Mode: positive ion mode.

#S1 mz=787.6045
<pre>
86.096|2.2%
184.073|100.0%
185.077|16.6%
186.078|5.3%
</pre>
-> Ion formula C44H85NO8P+; adduct and structure open. Class: Glycerophospholipids. What was isolated is the M+1 isotope of that ion. (p = 0.94).

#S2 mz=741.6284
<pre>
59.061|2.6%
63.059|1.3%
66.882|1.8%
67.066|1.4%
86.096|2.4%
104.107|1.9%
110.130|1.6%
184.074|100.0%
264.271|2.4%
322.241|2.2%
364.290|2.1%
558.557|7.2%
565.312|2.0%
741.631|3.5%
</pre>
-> Tentatively the lipid SM 38:1;O2 (C43H87N2O6P, [M+H-H2O]+). (p = 0.59).
Fragment ions: 184.074: C5H15NO4P+ | 741.631: C43H86N2O5P+ precursor

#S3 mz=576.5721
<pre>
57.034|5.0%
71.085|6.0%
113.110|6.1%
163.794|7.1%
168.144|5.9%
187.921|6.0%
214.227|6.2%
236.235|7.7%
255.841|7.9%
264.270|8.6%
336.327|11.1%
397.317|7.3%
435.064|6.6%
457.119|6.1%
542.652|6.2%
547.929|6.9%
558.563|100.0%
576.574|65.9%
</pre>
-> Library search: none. Candidate ion formulas, none certain: C38H74NO2+ 0.93. Assuming C38H74NO2+: fragments: 558.563 C38H72NO+, 336.327 C22H42NO+, 264.270 C18H34N+, 71.085 C5H11+, 57.034 C3H5O+. Losses from the precursor: H2O to 558.563.

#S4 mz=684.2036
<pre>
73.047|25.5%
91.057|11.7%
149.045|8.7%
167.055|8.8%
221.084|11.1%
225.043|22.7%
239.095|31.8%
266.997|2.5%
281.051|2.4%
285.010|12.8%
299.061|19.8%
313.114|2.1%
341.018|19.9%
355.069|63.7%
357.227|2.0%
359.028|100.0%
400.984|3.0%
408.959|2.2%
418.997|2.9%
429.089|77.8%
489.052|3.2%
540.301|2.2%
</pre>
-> Reads as siloxane background ion. (p = 0.95).

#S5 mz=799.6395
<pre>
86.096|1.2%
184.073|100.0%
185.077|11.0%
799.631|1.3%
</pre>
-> Lipid PC O-38:3 (C46H88NO7P, [M+H]+); chains and positions are not fixed. What was isolated is the M+1 isotope of that ion. (p = 0.93).

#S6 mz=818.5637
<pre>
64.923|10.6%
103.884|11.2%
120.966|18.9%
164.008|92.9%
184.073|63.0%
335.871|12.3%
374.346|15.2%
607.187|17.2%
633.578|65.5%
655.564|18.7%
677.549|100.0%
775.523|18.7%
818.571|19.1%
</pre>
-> Best ion formula, uncertain: C45H82NNaO8P+. Class: Glycerophospholipids. Another ion of the same compound would help confirm this. (p = 0.86).
Fragment ions: 164.008: C2H8NNaO4P+ | 633.578: C39H78NaO4+ | 775.523: C43H77NaO8P+ (loss of C2H5N) | 818.571: C45H82NNaO8P+ precursor

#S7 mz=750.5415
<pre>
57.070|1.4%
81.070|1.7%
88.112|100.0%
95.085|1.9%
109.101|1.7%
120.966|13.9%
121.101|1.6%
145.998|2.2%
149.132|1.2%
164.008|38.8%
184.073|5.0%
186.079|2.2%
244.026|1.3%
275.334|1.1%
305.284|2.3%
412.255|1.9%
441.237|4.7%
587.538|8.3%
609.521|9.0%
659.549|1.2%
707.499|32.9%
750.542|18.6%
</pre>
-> Likely the lipid PE O-36:3 (C41H78NO7P, [M+Na]+). (p = 0.81).
Fragment ions: 88.112: C5H14N+ | 164.008: C2H8NNaO4P+ | 441.237: C21H39NaO6P+ | 609.521: C39H70NaO3+ | 707.499: C39H73NaO7P+ (loss of C2H5N) | 750.542: C41H78NNaO7P+ precursor

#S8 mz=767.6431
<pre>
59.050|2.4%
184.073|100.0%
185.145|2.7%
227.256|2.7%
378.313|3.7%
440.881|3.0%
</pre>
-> Likely the lipid SM 40:2;O2 (C45H89N2O6P, [M+H-H2O]+). (p = 0.79).
Fragment ions: 184.073: C5H15NO4P+

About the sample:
Organism: Homo sapiens
Instrument: Thermo Q Exactive Orbitrap
Extract: butanol-methanol (1:1)
Strain: LNCaP AI
Method: positive polarity, reversed-phase C18
Material: LNCaP AI cells
This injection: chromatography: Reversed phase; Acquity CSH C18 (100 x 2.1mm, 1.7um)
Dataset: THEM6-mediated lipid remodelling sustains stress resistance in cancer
